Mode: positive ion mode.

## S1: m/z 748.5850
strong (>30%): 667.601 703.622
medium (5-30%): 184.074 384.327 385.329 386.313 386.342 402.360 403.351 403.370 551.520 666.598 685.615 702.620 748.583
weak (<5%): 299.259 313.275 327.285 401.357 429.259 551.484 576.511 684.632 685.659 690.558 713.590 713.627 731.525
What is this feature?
Best ion formula, uncertain: C41H83NO8P+. Observed at 11.3 min.

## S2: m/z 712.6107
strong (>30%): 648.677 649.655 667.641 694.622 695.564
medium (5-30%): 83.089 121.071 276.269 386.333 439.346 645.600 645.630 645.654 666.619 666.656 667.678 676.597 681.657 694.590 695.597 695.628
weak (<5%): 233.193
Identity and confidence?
Best ion formula, uncertain: C42H82NO7+. A better scan would help confirm this. Much of the strong signal is not assigned to this ion. Observed at 11.3 min.

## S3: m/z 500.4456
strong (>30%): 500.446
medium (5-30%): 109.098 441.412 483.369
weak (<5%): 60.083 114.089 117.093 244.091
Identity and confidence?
Best ion formula, uncertain: C33H58NO2+. Observed at 11.3 min.

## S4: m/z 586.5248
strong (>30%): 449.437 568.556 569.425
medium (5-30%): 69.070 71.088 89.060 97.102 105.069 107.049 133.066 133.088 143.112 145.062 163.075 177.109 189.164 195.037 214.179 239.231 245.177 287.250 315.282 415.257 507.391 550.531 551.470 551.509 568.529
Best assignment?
Fragments with one fitting formula: 97.102 C7H13+, 89.060 C4H9O2+, 69.070 C5H9+. Commonly read as 89.060 (polyethylene glycol unit), though other structures fit. Formula: undetermined. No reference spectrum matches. Observed at 11.4 min.

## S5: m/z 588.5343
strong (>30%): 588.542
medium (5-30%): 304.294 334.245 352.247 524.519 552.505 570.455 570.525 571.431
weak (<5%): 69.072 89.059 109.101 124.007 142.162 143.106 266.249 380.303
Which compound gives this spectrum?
Best ion formula, uncertain: C38H70NO3+. Observed at 11.4 min.

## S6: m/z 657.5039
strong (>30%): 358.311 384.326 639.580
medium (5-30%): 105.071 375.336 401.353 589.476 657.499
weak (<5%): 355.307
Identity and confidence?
Best ion formula, uncertain: C39H70NaO6+. Another ion of the same compound would help confirm this. Much of the strong signal is not assigned to this ion. Observed at 11.5 min.

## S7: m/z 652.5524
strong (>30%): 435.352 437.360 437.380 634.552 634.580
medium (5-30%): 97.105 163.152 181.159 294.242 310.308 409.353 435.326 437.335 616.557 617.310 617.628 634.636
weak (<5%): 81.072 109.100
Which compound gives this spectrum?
Ion formula C39H74NO6+; adduct and structure open. A better scan would help confirm this. Observed at 11.5 min.

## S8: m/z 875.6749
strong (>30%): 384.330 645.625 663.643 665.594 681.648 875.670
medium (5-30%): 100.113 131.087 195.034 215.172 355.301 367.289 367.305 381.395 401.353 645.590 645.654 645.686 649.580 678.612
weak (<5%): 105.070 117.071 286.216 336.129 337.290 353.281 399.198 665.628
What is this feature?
Fragments with one fitting formula: 131.087 C10H11+, 100.113 C6H14N+. Formula: undetermined. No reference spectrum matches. Observed at 11.6 min.

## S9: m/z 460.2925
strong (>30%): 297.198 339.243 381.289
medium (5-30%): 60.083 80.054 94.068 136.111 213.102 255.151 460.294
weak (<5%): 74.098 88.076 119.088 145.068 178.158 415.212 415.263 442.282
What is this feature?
Formula: undetermined. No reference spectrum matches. Observed at 11.6 min.

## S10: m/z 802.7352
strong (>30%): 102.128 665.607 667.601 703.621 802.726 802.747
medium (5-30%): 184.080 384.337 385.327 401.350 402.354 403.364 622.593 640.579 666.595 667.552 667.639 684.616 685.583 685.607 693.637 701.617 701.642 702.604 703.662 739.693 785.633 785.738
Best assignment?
Fragments with one fitting formula: 102.128 C6H16N+. Formula: undetermined. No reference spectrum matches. Observed at 11.6 min.

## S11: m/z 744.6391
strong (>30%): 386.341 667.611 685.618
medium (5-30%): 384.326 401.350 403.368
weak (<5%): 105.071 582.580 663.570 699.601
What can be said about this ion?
Ranked ion formulas (unconfirmed): C43H86NO8+ 0.30. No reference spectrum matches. Observed at 11.7 min.

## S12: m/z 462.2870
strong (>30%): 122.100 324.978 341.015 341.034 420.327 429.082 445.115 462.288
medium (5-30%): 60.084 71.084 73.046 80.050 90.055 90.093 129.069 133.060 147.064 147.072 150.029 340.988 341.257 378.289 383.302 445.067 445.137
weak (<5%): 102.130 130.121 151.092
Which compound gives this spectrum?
Fragments with one fitting formula: 90.093 C4H12NO+, 90.055 C3H8NO2+, 80.050 C5H6N+. Formula: undetermined. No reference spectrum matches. Observed at 11.7 min.

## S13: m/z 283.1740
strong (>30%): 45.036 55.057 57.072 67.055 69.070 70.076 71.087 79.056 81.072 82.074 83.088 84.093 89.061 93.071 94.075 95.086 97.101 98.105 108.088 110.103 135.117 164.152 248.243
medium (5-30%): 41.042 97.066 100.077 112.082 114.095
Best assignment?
Fragments with one fitting formula: 135.117 C10H15+, 97.101 C7H13+, 97.066 C6H9O+, 95.086 C7H11+, 93.071 C7H9+, 89.061 C4H9O2+, 71.087 C5H11+, 69.070 C5H9+, 67.055 C5H7+. Commonly read as 89.061 (polyethylene glycol unit), though other structures fit. Formula: undetermined. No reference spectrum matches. Observed at 11.7 min.

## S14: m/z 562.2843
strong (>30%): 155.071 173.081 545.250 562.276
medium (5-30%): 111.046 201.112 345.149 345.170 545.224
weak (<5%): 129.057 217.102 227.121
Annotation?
Best ion formula, uncertain: C26H44NO12+. Observed at 11.8 min.

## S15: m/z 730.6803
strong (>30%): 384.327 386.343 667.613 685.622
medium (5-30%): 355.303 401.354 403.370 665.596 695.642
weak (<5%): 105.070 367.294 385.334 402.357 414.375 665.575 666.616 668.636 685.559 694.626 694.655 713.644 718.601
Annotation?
Neutral losses: H2O + NH3 to 695.642, C2H7N to 685.622. Formula: undetermined. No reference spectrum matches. Observed at 11.8 min.

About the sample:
Source given for the study: unidentified soil organisms
Instrument: TripleTOF 5600
Sample: method: positive mode, TripleTOF 5600; material: soil
Title: Nitrogen deposition soil samples
